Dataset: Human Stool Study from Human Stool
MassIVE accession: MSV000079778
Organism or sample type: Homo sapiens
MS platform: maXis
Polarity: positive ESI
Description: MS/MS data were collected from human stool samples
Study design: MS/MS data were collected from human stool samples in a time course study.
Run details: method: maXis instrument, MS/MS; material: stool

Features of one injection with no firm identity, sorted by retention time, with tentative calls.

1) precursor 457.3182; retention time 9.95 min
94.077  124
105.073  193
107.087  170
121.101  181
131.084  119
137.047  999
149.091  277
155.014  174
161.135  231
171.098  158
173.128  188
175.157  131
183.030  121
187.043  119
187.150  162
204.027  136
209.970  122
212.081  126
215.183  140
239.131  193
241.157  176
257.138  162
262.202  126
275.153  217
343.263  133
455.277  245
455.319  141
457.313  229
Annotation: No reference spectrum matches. Formula: undetermined. By mass alone: 107.087 C8H11+.

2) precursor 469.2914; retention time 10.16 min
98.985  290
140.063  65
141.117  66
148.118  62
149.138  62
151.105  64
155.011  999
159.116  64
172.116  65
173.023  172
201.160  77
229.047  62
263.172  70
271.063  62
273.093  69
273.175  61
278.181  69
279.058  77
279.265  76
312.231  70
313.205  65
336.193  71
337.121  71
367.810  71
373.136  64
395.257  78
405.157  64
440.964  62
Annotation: Tentatively the lipid LPG O-16:1 (C22H45O8P, [M+H]+). A better scan would help confirm this. (p = 0.52).
Peak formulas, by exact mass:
395.257 C19H40O6P+ (loss of C3H6O2)
279.265 C19H35O+
159.116 C12H15+
98.985 H4O4P+

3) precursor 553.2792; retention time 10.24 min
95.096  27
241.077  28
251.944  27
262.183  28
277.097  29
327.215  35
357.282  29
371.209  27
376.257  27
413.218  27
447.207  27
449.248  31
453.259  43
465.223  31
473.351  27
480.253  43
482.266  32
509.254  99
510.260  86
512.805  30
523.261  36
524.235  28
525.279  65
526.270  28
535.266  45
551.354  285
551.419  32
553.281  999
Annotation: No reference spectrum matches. Formula: undetermined. Mass differences fit H2O to 535.266, CO to 525.279.

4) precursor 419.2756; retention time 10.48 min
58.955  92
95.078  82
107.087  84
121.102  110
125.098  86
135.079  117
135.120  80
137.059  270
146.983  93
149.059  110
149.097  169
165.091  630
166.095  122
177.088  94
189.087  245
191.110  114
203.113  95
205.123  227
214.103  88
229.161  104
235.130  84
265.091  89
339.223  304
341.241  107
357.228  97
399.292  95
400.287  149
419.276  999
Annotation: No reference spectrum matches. Candidate ion formulas, none certain: C20H39N2O7+ (79% of fragment height). By mass alone: 121.102 C9H13+, 107.087 C8H11+.

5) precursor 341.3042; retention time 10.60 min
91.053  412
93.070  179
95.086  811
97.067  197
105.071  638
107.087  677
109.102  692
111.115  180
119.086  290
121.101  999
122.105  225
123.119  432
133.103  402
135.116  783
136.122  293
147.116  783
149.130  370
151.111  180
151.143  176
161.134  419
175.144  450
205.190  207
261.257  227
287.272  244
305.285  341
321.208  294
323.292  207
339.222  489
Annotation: Tentative composition C21H41O3+. A better scan would help confirm this. (p = 0.79).
Peak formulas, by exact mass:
323.292 C21H39O2+ (loss of H2O)
305.285 C21H37O+ (loss of 2 H2O)
287.272 C21H35+ (loss of 3 H2O)
261.257 C19H33+ (loss of C2H8O3)
161.134 C12H17+
151.111 C10H15O+
147.116 C11H15+
135.116 C10H15+
133.103 C10H13+
121.101 C9H13+
119.086 C9H11+
111.115 C8H15+
109.102 C8H13+
107.087 C8H11+
105.071 C8H9+
95.086 C7H11+
93.070 C7H9+
91.053 C7H7+

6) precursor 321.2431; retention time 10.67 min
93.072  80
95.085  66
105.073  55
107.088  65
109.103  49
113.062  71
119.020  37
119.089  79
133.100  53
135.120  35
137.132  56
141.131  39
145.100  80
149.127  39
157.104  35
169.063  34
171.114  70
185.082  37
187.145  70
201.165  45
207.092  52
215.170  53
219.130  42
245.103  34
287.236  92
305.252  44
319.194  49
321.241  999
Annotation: Ion formula C20H33O3+; adduct and structure open.

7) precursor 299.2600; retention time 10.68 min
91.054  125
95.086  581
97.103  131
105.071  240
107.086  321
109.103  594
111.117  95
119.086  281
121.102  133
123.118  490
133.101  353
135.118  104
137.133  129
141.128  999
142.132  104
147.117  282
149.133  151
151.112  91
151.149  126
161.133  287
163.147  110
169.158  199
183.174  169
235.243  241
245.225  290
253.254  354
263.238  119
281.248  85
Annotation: Tentative composition C18H35O3+. A better scan would help confirm this. (p = 0.87).
Peak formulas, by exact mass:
281.248 C18H33O2+ (loss of H2O)
263.238 C18H31O+ (loss of 2 H2O)
253.254 C17H33O+ (loss of CH2O2)
245.225 C18H29+ (loss of 3 H2O)
235.243 C17H31+ (loss of CH2O2 + H2O)
183.174 C12H23O+
169.158 C11H21O+
163.147 C12H19+
161.133 C12H17+
151.149 C11H19+
151.112 C10H15O+
149.133 C11H17+
147.117 C11H15+
141.128 C9H17O+
137.133 C10H17+
135.118 C10H15+
133.101 C10H13+
123.118 C9H15+
121.102 C9H13+
119.086 C9H11+
111.117 C8H15+
109.103 C8H13+
107.086 C8H11+
105.071 C8H9+
97.103 C7H13+
95.086 C7H11+
91.054 C7H7+

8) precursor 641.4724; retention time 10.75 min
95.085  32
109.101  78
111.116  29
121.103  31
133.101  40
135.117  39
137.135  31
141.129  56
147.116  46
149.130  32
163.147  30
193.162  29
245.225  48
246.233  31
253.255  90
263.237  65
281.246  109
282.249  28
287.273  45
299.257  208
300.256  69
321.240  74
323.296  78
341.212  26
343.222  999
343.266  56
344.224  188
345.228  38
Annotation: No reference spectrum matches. Candidate ion formulas, none certain: C35H65N2O8+ (97% of fragment height). By mass alone: 141.129 C9H17O+.

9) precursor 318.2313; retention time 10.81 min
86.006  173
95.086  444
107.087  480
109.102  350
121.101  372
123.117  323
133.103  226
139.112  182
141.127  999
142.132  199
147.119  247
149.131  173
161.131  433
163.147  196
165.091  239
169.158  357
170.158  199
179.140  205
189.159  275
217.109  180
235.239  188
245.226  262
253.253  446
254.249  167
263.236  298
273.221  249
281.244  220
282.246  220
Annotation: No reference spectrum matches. Formula: undetermined. By mass alone: 109.102 C8H13+, 107.087 C8H11+.

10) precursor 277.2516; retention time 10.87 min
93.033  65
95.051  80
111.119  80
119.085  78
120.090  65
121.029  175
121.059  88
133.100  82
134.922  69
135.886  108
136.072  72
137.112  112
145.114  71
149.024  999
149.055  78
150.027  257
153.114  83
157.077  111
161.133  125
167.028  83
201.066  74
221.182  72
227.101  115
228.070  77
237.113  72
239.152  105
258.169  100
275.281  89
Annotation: Tentative composition C19H33O+. A better scan would help confirm this. Much of the strong signal is not assigned to this ion.

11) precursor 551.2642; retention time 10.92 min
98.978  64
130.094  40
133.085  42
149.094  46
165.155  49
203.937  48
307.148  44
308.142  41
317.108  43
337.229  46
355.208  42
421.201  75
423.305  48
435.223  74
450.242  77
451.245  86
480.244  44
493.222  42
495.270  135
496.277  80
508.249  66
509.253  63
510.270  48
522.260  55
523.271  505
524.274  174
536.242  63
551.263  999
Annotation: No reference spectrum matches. Formula: undetermined. Mass differences fit CO to 523.271, C2H2O to 509.253.

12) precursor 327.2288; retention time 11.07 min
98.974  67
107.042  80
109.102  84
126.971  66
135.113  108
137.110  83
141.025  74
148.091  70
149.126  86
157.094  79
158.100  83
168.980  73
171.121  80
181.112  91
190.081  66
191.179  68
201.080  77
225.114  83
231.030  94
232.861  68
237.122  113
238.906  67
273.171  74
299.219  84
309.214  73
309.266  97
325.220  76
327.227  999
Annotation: Tentative composition C20H32NaO2+. Another ion of the same compound would help confirm this.

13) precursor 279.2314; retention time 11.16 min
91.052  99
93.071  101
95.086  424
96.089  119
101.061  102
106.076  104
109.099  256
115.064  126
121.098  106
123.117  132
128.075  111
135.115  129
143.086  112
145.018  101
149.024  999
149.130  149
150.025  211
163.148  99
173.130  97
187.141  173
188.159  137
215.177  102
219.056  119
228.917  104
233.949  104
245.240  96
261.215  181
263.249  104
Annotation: Tentative composition C18H31O2+. Much of the strong signal is not assigned to this ion.

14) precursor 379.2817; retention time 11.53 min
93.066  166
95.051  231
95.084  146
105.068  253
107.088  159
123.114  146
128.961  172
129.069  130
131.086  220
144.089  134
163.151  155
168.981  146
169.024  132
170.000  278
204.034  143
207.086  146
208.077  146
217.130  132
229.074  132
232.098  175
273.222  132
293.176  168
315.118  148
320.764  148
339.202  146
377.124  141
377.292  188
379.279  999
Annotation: Tentative composition C23H39O4+. A better scan would help confirm this. Much of the strong signal is not assigned to this ion.

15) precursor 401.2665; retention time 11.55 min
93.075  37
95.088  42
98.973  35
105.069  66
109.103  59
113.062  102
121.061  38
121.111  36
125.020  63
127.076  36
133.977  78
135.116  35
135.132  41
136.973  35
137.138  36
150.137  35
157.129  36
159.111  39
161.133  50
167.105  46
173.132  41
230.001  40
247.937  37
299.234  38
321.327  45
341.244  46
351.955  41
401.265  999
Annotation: Tentative composition C25H37O4+. A better scan would help confirm this.
